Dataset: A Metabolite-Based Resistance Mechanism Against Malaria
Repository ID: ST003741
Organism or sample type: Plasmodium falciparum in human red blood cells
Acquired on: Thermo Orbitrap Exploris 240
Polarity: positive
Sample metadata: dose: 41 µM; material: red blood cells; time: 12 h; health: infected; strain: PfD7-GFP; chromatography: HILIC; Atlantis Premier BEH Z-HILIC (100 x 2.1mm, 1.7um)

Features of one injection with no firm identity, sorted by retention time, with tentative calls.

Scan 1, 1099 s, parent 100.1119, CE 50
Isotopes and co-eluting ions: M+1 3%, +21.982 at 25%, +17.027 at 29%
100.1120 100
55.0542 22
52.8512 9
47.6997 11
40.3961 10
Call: The ion is C6H14N+. This scan alone may not settle the call.

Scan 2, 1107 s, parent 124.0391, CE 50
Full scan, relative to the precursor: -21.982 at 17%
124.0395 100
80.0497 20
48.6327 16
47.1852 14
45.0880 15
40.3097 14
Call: The ion is C6H6NO2+. This scan alone may not settle the call.

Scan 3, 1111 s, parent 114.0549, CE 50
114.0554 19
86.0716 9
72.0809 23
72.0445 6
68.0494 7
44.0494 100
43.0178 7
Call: C5H8NO2+; most likely C5H7NO2 as [M+H]+. No structure assigned. Confidence 0.85. The spectrum may be mixed.
Assigned peaks: 114.0554: C5H8NO2+ precursor | 72.0445: C3H6NO+ | 68.0494: C4H6N+ | 44.0494: C2H6N+ | 43.0178: C2H3O+
Candidates for C5H7NO2 [M+H]+, with the chance of each: Propargylglycine, C#CCC(N)C(=O)O (12%) | 2,5-Dihydro-1H-pyrrole-2-carboxylic acid, O=C(O)C1C=CCN1 (12%) | Acetic acid, 2-(prop-2-ynylamino)-, C#CCNCC(=O)O (8%) | something else (68%)

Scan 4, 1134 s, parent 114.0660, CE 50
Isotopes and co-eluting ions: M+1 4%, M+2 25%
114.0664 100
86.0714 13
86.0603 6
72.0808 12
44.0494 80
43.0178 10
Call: [M+H]+ of C4H7N3O, probably Creatinine, CN1CC(=O)NC1=N. Confidence 0.87.
Assigned peaks: 114.0664: C4H8N3O+ precursor | 86.0714: C3H8N3+ | 44.0494: C2H6N+ | 43.0178: C2H3O+
Candidates for C4H7N3O [M+H]+, with the chance of each: Creatinine, CN1CC(=O)NC1=N (87%) | something else (13%)

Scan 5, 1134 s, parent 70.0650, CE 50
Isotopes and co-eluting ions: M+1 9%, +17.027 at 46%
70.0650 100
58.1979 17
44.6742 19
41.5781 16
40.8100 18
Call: The ion is C4H8N+. May be an in-source fragment.

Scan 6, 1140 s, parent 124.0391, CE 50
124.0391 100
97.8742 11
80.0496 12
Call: C6H6NO2+; most likely C6H5NO2 as [M+H]+. No structure assigned. This scan alone may not settle the call. Confidence 0.77. The spectrum may be mixed.
Assigned peaks: 124.0391: C6H6NO2+ precursor | 80.0496: C5H6N+
Candidates for C6H5NO2 [M+H]+, with the chance of each: nicotinic acid, O=C(O)c1cccnc1 (35%) | Picolinic acid, O=C(O)c1ccccn1 (14%) | Isonicotinic acid, O=C(O)c1ccncc1 (8%) | something else (43%)

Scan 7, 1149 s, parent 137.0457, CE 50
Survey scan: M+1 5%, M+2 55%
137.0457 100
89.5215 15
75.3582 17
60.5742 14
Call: Ion formula probably C5H5N4O+. This scan alone may not settle the call.

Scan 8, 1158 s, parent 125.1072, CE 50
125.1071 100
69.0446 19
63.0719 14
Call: Ion formula probably C7H13N2+. This scan alone may not settle the call. Confidence 0.82.
Assigned peaks: 125.1071: C7H13N2+ precursor | 69.0446: C3H5N2+

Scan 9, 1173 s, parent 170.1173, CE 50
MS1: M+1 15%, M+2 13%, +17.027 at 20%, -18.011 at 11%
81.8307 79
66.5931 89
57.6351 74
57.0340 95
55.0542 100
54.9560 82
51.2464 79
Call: The ion is C9H16NO2+. Much of the strong signal is not assigned to this ion.

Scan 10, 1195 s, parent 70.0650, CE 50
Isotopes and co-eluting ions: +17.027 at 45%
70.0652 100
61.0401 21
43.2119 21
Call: The ion is C4H8N+. Another ion of the same compound would help confirm this.
